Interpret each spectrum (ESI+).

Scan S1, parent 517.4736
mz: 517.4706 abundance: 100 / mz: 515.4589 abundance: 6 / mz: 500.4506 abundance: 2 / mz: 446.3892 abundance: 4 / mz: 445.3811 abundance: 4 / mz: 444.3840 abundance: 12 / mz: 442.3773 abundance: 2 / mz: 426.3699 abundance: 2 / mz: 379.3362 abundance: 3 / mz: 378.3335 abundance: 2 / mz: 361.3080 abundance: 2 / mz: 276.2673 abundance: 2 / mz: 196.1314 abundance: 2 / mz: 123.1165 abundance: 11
Candidate ion formulas, none certain: C33H61N2O2+ 0.94. Top candidate: [M+H]+ of C33H60N2O2. Assuming C33H61N2O2+: fragments: 445.3811 C28H49N2O2+, 444.3840 C29H50NO2+, 361.3080 C24H41O2+, 276.2673 C19H34N+, 123.1165 C9H15+. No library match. Eluted at 438 s.

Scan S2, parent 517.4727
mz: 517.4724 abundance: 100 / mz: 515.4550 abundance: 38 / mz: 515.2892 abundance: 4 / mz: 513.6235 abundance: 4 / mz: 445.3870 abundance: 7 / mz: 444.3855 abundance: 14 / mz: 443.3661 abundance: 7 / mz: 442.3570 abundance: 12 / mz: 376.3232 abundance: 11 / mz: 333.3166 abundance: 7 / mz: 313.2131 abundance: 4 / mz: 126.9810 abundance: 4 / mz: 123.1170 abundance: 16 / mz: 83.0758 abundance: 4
Low-mass fragments fit 123.1170 C9H15+. Candidate ion formulas, none certain: C33H61N2O2+ 0.35. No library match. Eluted at 430 s.

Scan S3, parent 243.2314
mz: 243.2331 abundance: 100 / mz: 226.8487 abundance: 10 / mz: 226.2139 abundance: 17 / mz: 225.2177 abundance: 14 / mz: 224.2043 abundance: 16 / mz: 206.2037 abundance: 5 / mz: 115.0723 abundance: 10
Composition C15H31O2+; not identified further. A better scan would help confirm this. Eluted at 435 s.

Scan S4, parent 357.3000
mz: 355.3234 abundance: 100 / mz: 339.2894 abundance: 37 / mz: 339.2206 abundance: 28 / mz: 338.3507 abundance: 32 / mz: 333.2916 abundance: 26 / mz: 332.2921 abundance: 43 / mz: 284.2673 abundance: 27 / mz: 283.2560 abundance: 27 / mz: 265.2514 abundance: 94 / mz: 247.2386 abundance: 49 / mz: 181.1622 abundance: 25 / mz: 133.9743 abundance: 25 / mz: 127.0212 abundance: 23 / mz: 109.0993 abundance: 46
Composition C21H41O4+; not identified further. Some main peaks are unassigned, so the spectrum may be mixed. Eluted at 438 s.

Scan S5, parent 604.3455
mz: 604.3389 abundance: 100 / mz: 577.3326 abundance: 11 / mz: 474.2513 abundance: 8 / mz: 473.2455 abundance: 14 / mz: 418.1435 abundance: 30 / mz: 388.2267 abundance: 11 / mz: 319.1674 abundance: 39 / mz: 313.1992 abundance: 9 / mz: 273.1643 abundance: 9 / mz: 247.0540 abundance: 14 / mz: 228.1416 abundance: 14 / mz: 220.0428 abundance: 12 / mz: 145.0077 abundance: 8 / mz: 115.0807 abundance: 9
Losses from the precursor: HCN to 577.3326. No formula scored well. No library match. Eluted at 438 s.

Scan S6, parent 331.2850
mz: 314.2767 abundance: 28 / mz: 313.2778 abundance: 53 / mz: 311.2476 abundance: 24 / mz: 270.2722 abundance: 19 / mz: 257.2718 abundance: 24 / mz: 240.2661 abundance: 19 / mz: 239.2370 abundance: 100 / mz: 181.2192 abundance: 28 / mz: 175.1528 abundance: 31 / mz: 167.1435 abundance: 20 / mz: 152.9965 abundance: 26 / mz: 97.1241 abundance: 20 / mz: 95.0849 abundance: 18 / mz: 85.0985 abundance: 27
C19H39O4+; most likely C19H38O4 as [M+H]+. No structure assigned. Some main peaks are unassigned, so the spectrum may be mixed. Eluted at 431 s.

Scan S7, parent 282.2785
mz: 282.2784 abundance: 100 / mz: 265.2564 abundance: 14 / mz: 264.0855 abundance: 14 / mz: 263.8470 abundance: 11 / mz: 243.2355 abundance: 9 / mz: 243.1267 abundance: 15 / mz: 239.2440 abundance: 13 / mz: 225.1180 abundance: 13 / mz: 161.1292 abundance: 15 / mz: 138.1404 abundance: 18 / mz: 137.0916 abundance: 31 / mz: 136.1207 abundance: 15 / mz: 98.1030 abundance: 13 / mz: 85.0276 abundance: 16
Composition C18H36NO+; not identified further. A better scan would help confirm this. Some main peaks are unassigned, so the spectrum may be mixed. Eluted at 428 s.

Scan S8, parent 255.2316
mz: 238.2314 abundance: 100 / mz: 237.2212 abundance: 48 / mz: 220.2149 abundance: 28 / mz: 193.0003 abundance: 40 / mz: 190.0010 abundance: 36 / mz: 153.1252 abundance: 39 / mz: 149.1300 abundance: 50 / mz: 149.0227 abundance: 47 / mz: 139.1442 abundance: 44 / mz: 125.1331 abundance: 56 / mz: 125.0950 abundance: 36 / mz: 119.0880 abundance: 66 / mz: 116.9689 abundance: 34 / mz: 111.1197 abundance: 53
C16H31O2+; most likely C16H30O2 as [M+H]+. No structure assigned. Some main peaks are unassigned, so the spectrum may be mixed. Eluted at 428 s.

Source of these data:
Source: Homo sapiens
Acquired on: maXis
Preparation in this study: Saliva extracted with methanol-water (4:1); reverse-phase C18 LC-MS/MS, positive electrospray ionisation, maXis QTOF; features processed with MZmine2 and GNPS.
Dentition stage: Mixed
Material: saliva
Clinical group: healthy, caries free
Extract: methanol-water (4:1)
Method: C18 reverse phase, ESI positive, maXis
Title: Children Saliva
